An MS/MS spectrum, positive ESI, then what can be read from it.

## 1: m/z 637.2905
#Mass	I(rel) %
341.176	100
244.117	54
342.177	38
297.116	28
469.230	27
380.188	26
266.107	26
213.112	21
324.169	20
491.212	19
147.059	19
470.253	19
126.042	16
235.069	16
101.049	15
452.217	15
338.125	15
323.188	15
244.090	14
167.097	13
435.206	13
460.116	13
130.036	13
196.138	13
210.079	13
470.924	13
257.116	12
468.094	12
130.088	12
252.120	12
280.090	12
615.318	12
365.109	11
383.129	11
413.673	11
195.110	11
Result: Ranked ion formulas (unconfirmed): C30H45N4O9S+ (score 0.10, explains 96%). Elutes at 2.7 min.

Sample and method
Source: Homo sapiens
MS platform: maXis
This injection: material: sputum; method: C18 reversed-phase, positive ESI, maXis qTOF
Title: Cross Sectional CF Sputum Samples
